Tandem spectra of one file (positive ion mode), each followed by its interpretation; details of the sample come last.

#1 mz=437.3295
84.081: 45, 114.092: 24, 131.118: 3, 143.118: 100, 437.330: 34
Small ions: 143.118 C7H15N2O+, 114.092 C6H12NO+, 84.081 C5H10N+. Commonly read as 84.081 (lysine or pipecolate immonium), though other structures fit. No formula scored well. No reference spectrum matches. It comes off at 539 s.

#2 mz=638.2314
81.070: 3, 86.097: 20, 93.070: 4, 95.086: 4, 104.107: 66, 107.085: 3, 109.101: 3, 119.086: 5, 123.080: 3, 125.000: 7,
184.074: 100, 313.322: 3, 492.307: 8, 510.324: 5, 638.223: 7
Small ions: 104.107 C5H14NO+, 86.097 C5H12N+. Commonly read as 104.107 (choline), though other structures fit. No formula scored well. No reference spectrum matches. It comes off at 543 s.

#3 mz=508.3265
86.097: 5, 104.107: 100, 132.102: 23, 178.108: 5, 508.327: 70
Likely CCC=CCC=CCC=CCC=CCC=CCC(=O)OCC(O)COC(OCC[N+](C)(C)C)C(=O)[O-] or a close isomer (C28H45NO7, [M+H]+). It comes off at 546 s.
Peak assignments: m/z 508.327 C28H46NO7+ precursor; m/z 178.108 C7H16NO4+; m/z 132.102 C6H14NO2+; m/z 104.107 C5H14NO+; m/z 86.097 C5H12N+
Structure candidates for C28H45NO7 [M+H]+, most likely first: CCC=CCC=CCC=CCC=CCC=CCC(=O)OCC(O)COC(OCC[N+](C)(C)C)C(=O)[O-] 0.71; none of these 0.29

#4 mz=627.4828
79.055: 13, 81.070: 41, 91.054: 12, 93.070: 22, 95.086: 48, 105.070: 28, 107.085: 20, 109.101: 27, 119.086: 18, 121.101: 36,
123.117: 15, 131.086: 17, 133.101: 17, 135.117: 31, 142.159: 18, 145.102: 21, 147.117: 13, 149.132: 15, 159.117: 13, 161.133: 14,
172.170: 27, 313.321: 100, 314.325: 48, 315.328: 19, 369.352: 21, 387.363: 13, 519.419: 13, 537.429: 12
C36H67O8+; most likely C36H66O8 as [M+H]+. No structure assigned. This scan alone may not settle the call. It comes off at 546 s.
Peak assignments: m/z 537.429 C36H57O3+ loss of H10O5; m/z 387.363 C27H47O+; m/z 161.133 C12H17+; m/z 159.117 C12H15+; m/z 149.132 C11H17+; m/z 147.117 C11H15+; m/z 135.117 C10H15+; m/z 131.086 C10H11+; m/z 123.117 C9H15+; m/z 121.101 C9H13+; m/z 119.086 C9H11+; m/z 109.101 C8H13+; m/z 107.085 C8H11+; m/z 105.070 C8H9+; m/z 95.086 C7H11+; m/z 93.070 C7H9+; m/z 91.054 C7H7+; m/z 81.070 C6H9+; m/z 79.055 C6H7+

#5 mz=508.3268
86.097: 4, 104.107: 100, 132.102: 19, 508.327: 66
Likely CCC=CCC=CCC=CCC=CCC=CCC(=O)OCC(O)COC(OCC[N+](C)(C)C)C(=O)[O-] or a close isomer (C28H45NO7, [M+H]+). It comes off at 555 s.
Peak assignments: m/z 508.327 C28H46NO7+ precursor; m/z 132.102 C6H14NO2+; m/z 104.107 C5H14NO+
Structure candidates for C28H45NO7 [M+H]+, most likely first: CCC=CCC=CCC=CCC=CCC=CCC(=O)OCC(O)COC(OCC[N+](C)(C)C)C(=O)[O-] 0.71; none of these 0.29

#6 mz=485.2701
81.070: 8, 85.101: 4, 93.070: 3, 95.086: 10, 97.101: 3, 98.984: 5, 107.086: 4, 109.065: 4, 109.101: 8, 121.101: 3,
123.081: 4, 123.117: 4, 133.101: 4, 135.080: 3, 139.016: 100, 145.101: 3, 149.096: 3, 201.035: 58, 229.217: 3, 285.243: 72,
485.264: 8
Small ions: 109.101 C8H13+, 95.086 C7H11+, 81.070 C6H9+. No formula scored well. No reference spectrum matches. It comes off at 564 s.

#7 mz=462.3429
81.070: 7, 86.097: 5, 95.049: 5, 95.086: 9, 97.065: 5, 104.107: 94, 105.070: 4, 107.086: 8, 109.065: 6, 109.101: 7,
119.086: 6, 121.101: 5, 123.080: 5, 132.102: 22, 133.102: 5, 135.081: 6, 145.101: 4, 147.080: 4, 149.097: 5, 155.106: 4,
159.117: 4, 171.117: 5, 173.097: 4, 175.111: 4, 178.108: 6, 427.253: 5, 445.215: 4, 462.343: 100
[M+H]+ of C24H47NO7; a weak lead is LDGCC 14:0, CCCCCCCCCCCCCC(=O)OCC(O)COC(OCC[N+](C)(C)C)C(=O)[O-] or something close to it. It comes off at 566 s.
Peak assignments: m/z 462.343 C24H48NO7+ precursor; m/z 178.108 C7H16NO4+; m/z 175.111 C12H15O+; m/z 173.097 C12H13O+; m/z 171.117 C13H15+; m/z 159.117 C12H15+; m/z 155.106 C9H15O2+; m/z 149.097 C10H13O+; m/z 147.080 C10H11O+; m/z 135.081 C9H11O+; m/z 132.102 C6H14NO2+; m/z 123.080 C8H11O+; m/z 121.101 C9H13+; m/z 119.086 C9H11+; m/z 109.101 C8H13+; m/z 109.065 C7H9O+; m/z 107.086 C8H11+; m/z 105.070 C8H9+; m/z 104.107 C5H14NO+; m/z 97.065 C6H9O+; m/z 95.086 C7H11+; m/z 95.049 C6H7O+; m/z 86.097 C5H12N+; m/z 81.070 C6H9+
Structure candidates for C24H47NO7 [M+H]+, most likely first: LDGCC 14:0, CCCCCCCCCCCCCC(=O)OCC(O)COC(OCC[N+](C)(C)C)C(=O)[O-] 0.42; none of these 0.58

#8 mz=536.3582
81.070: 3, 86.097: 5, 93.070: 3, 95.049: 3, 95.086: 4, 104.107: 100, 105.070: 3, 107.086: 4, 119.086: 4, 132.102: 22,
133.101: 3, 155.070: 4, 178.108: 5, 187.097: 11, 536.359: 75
Likely LDGCC 20:5, CCC=CCC=CCC=CCC=CCC=CCCCC(=O)OCC(O)COC(OCC[N+](C)(C)C)C(=O)[O-] or a close isomer (C30H49NO7, [M+H]+). It comes off at 571 s.
Peak assignments: m/z 536.359 C30H50NO7+ precursor; m/z 187.097 C9H15O4+; m/z 178.108 C7H16NO4+; m/z 155.070 C8H11O3+; m/z 132.102 C6H14NO2+; m/z 107.086 C8H11+; m/z 104.107 C5H14NO+; m/z 86.097 C5H12N+
Structure candidates for C30H49NO7 [M+H]+, most likely first: LDGCC 20:5, CCC=CCC=CCC=CCC=CCC=CCCCC(=O)OCC(O)COC(OCC[N+](C)(C)C)C(=O)[O-] 0.23; none of these 0.77

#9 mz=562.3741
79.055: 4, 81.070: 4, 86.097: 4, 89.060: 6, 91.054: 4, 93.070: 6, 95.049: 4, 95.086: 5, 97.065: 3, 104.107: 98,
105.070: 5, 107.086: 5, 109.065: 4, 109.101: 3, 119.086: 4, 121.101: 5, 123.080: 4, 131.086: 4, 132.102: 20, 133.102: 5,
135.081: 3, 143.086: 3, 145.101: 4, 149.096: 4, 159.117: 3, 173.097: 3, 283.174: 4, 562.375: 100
[M+H]+ of C32H51NO7; a weak lead is LDGCC 22:6, CCC=CCC=CCC=CCC=CCC=CCC=CCCC(=O)OCC(O)COC(OCC[N+](C)(C)C)C(=O)[O-] or something close to it. It comes off at 589 s.
Peak assignments: m/z 562.375 C32H52NO7+ precursor; m/z 132.102 C6H14NO2+; m/z 121.101 C9H13+; m/z 109.065 C7H9O+; m/z 107.086 C8H11+; m/z 105.070 C8H9+; m/z 104.107 C5H14NO+; m/z 95.086 C7H11+; m/z 95.049 C6H7O+; m/z 93.070 C7H9+; m/z 81.070 C6H9+
Structure candidates for C32H51NO7 [M+H]+, most likely first: LDGCC 22:6, CCC=CCC=CCC=CCC=CCC=CCC=CCCC(=O)OCC(O)COC(OCC[N+](C)(C)C)C(=O)[O-] 0.63; CCC=CCC=CCC=CCC=CCC=CCC=CCCC(=O)OC(CO)COC(OCC[N+](C)(C)C)C(=O)[O-] (in silico) 0.03; none of these 0.34

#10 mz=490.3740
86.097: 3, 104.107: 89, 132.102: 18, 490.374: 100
Likely LDGCC 16:0, CCCCCCCCCCCCCCCC(=O)OCC(O)COC(OCC[N+](C)(C)C)C(=O)[O-] or a close isomer (C26H51NO7, [M+H]+). It comes off at 599 s.
Peak assignments: m/z 490.374 C26H52NO7+ precursor; m/z 132.102 C6H14NO2+; m/z 104.107 C5H14NO+
Structure candidates for C26H51NO7 [M+H]+, most likely first: LDGCC 16:0, CCCCCCCCCCCCCCCC(=O)OCC(O)COC(OCC[N+](C)(C)C)C(=O)[O-] 0.84; none of these 0.16

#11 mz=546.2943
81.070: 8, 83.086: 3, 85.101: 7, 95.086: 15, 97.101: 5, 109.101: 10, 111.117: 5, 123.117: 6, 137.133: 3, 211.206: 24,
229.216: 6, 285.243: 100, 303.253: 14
A weak lead: SQMG 14:0, C23H44O11S, [M+NH4]+. It comes off at 603 s.
Peak assignments: m/z 303.253 C17H35O4+; m/z 285.243 C17H33O3+; m/z 229.216 C14H29O2+; m/z 211.206 C14H27O+; m/z 123.117 C9H15+; m/z 111.117 C8H15+; m/z 109.101 C8H13+; m/z 97.101 C7H13+; m/z 95.086 C7H11+; m/z 85.101 C6H13+; m/z 81.070 C6H9+

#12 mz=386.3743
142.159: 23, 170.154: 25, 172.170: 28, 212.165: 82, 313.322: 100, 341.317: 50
Tentative composition C22H48N3O2+. It comes off at 629 s.
Peak assignments: m/z 341.317 C20H41N2O2+ loss of C2H7N; m/z 313.322 C19H41N2O+ loss of C3H7NO; m/z 212.165 C12H22NO2+; m/z 172.170 C10H22NO+; m/z 170.154 C10H20NO+; m/z 142.159 C9H20N+

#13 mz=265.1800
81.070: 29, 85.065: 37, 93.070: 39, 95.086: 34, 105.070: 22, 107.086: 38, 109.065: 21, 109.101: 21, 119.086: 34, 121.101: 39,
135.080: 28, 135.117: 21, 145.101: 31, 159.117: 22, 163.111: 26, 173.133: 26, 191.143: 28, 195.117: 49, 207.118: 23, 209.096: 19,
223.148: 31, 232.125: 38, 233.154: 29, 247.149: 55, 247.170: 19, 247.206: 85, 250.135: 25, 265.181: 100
The ion is C16H25O3+. It comes off at 630 s.
Peak assignments: m/z 265.181 C16H25O3+ precursor; m/z 247.170 C16H23O2+ loss of H2O; m/z 233.154 C15H21O2+ loss of CH4O; m/z 195.117 C15H15+ loss of CH10O3; m/z 191.143 C13H19O+ loss of C3H6O2; m/z 173.133 C13H17+ loss of C3H8O3; m/z 163.111 C11H15O+; m/z 159.117 C12H15+; m/z 135.117 C10H15+; m/z 135.080 C9H11O+; m/z 121.101 C9H13+; m/z 119.086 C9H11+; m/z 109.101 C8H13+; m/z 109.065 C7H9O+; m/z 107.086 C8H11+; m/z 105.070 C8H9+; m/z 95.086 C7H11+; m/z 93.070 C7H9+; m/z 85.065 C5H9O+; m/z 81.070 C6H9+

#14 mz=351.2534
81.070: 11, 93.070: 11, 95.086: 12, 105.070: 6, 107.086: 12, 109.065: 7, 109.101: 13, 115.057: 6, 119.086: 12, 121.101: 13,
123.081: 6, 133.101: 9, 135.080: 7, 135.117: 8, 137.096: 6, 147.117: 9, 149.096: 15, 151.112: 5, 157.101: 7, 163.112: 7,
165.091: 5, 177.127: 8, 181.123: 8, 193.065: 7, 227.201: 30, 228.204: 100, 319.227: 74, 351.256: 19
C21H35O4+; most likely C21H34O4 as [M+H]+. No structure assigned. It comes off at 631 s.
Peak assignments: m/z 351.256 C21H35O4+ precursor; m/z 319.227 C20H31O3+ loss of CH4O; m/z 227.201 C14H27O2+; m/z 181.123 C11H17O2+; m/z 177.127 C12H17O+; m/z 165.091 C10H13O2+; m/z 163.112 C11H15O+; m/z 157.101 C12H13+; m/z 151.112 C10H15O+; m/z 149.096 C10H13O+; m/z 147.117 C11H15+; m/z 137.096 C9H13O+; m/z 135.117 C10H15+; m/z 135.080 C9H11O+; m/z 123.081 C8H11O+; m/z 121.101 C9H13+; m/z 119.086 C9H11+; m/z 109.101 C8H13+; m/z 109.065 C7H9O+; m/z 107.086 C8H11+; m/z 105.070 C8H9+; m/z 95.086 C7H11+; m/z 93.070 C7H9+; m/z 81.070 C6H9+

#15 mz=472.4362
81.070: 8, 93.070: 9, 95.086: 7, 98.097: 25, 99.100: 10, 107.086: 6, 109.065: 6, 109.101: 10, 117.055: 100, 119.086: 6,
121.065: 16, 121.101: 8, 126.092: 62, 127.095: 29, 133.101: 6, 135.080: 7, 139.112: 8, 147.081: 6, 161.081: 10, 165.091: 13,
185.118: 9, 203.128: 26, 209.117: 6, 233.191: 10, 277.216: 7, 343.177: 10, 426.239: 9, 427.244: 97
Small ions: 165.091 C10H13O2+, 161.081 C7H13O4+, 139.112 C9H15O+, 135.080 C9H11O+, 126.092 C7H12NO+, 121.101 C9H13+, 121.065 C8H9O+, 119.086 C9H11+, 117.055 C5H9O3+, 109.101 C8H13+, 109.065 C7H9O+, 107.086 C8H11+, 98.097 C6H12N+, 95.086 C7H11+, 93.070 C7H9+, 81.070 C6H9+. No formula scored well. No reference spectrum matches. It comes off at 639 s.

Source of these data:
Source given for the study: Ocean Environmental Samples
Instrument: Q Exactive
Sample: method: Q Exactive LC-MS
Project: 220420 PlumesBlooms EnvMetabOrbi
